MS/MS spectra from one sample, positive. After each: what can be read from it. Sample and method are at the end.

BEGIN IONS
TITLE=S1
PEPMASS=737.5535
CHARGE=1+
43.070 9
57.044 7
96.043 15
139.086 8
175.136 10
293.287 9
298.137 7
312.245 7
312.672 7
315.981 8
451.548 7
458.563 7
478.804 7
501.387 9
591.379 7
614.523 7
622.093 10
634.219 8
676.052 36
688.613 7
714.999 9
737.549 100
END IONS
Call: No confident match or formula. Retention 8.9 min.

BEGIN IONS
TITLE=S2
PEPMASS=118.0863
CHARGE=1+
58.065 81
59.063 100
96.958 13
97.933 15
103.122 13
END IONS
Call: Tentative composition C5H12NO2+. Much of the strong signal is not assigned to this ion. Retention 10.4 min.

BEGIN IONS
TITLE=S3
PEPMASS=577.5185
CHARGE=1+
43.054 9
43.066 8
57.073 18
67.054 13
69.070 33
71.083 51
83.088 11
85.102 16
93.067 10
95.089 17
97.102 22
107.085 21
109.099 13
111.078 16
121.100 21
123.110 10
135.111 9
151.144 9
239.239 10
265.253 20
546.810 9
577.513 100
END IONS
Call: Not annotated. Retention 11.0 min.

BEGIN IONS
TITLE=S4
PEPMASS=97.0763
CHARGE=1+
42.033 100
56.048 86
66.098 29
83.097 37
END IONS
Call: Ion formula C5H9N2+; adduct and structure open. Retention 9.4 min.

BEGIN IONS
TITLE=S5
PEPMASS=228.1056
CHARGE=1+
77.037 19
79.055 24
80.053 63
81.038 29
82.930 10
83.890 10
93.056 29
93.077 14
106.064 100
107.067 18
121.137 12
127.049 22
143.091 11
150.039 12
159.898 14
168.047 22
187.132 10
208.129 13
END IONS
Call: Tentative composition C11H18NO2S+. The call may need more than this one scan. Much of the strong signal is not assigned to this ion. Retention 10.8 min.

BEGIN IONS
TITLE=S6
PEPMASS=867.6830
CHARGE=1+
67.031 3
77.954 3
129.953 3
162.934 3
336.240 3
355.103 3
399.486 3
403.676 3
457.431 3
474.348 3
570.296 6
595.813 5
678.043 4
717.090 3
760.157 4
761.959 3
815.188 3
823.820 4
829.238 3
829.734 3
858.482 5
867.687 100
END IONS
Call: Tentative composition C53H96KO6+. Another ion of the same compound would help confirm this. Retention 10.1 min.

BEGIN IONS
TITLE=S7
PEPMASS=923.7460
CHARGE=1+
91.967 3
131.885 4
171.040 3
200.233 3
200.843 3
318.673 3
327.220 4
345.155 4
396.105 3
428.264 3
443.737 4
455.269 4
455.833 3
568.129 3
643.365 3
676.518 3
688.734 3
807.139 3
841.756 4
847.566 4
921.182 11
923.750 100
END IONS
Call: Tentative composition C57H104KO6+. Another ion of the same compound would help confirm this. Retention 11.0 min.

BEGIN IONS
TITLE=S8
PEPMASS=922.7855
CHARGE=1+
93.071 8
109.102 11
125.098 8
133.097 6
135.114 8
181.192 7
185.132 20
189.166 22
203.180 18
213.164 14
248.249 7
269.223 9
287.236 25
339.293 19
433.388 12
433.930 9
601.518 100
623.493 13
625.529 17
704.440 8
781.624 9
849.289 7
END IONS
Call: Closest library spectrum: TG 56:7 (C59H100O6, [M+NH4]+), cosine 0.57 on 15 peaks; too weak to name it. Retention 10.1 min.

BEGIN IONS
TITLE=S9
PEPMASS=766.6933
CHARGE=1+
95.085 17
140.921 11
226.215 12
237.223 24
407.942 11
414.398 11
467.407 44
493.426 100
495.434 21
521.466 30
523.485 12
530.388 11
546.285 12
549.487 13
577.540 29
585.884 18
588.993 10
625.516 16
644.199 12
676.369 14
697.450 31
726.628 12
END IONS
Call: C47H92NO6+; most likely C47H88O6 as [M+NH4]+. No structure assigned. Retention 9.6 min.

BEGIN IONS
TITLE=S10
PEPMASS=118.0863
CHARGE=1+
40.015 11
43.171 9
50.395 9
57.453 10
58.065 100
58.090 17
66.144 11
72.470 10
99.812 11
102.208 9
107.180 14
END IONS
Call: Ion formula C5H12NO2+; adduct and structure open. Retention 9.2 min.
Peaks: 58.065 C3H8N+ (C2H4O2 lost)

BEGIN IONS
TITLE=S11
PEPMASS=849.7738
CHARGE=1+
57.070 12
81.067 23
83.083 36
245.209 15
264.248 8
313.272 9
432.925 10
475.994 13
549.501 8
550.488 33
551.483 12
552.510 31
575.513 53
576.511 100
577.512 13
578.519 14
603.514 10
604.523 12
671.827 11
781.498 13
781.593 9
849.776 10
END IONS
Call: Tentative composition C53H102NO6+. What was isolated is the M+1 isotope of that ion. Retention 10.8 min.

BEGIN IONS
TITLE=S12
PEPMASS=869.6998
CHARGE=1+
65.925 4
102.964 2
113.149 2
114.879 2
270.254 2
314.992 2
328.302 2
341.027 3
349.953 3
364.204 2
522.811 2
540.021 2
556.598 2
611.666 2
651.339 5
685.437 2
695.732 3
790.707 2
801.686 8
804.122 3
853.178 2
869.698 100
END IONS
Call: Tentative composition C53H98KO6+. Another ion of the same compound would help confirm this. Retention 10.6 min.

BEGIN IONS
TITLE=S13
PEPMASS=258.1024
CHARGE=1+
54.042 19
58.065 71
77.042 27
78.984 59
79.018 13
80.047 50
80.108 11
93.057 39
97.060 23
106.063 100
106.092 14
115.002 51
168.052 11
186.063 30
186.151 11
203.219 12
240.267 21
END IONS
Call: No confident match or formula. Retention 10.0 min.

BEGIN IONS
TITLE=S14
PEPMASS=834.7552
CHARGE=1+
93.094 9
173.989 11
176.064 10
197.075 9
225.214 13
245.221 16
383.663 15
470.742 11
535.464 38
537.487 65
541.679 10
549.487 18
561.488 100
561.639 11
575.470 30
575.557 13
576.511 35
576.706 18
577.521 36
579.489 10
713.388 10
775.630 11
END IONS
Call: Tentative composition C52H100NO6+. Retention 10.4 min.

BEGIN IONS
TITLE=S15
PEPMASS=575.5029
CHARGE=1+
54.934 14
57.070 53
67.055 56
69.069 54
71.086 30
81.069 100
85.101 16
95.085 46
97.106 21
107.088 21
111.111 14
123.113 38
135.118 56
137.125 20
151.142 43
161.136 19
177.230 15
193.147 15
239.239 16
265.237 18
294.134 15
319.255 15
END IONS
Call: Tentative composition C37H67O4+. The call may need more than this one scan. Retention 10.6 min.

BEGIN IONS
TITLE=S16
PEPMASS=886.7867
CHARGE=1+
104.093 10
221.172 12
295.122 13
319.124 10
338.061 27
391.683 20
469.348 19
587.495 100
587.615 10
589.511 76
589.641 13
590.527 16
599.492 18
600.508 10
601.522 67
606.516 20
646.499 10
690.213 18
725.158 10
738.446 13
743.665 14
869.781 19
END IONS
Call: Tentative composition C56H104NO6+. Retention 10.4 min.

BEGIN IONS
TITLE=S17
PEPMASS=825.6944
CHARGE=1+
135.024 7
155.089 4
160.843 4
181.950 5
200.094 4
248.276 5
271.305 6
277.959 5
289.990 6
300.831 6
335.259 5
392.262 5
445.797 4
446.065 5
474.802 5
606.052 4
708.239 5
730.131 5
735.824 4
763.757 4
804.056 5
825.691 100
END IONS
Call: Tentative composition C51H94NaO6+. Another ion of the same compound would help confirm this. Retention 10.2 min.

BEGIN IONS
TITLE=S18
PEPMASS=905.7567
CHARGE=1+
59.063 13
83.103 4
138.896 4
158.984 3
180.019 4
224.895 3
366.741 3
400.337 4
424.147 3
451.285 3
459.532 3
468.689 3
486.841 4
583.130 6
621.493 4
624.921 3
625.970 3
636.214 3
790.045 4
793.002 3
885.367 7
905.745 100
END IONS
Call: Tentative composition C57H102NaO6+. Another ion of the same compound would help confirm this. Retention 10.9 min.

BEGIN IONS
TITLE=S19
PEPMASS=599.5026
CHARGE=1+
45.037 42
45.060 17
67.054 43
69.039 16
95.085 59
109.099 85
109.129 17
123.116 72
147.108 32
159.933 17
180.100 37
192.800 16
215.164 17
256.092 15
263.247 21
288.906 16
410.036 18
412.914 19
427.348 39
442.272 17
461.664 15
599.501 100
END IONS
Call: Unassigned. Retention 10.3 min.

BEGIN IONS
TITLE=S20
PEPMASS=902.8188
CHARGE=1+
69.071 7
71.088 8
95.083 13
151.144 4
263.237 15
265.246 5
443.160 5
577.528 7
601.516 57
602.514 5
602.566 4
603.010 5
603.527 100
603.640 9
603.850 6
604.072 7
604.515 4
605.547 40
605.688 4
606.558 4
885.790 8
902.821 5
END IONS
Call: Ion formula C57H108NO6+; adduct and structure open. Retention 11.1 min.

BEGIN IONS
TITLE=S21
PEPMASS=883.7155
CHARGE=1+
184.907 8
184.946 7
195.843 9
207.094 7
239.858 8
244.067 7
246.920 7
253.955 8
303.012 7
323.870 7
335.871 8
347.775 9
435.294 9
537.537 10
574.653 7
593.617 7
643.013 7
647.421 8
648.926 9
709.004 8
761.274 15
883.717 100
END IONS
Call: Tentative composition C54H100KO6+. Another ion of the same compound would help confirm this. Retention 10.8 min.

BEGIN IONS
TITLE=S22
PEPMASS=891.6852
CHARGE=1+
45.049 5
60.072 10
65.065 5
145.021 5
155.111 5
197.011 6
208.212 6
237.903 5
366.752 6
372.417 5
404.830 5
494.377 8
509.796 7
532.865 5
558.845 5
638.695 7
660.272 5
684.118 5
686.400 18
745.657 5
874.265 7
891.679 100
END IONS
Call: Tentative composition C55H96KO6+. Another ion of the same compound would help confirm this. Retention 9.9 min.

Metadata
Method: Q-TOF LC-MS/MS positive mode
Run type: pooled QC
Dataset: Metabolomics Workbench ST000331 - GNPS - Effects of Zinc on GI tract metabolites (Part 2: Prostate)
Tags: Metabolomics Workbench, ST000331, Metabolomics
Accession: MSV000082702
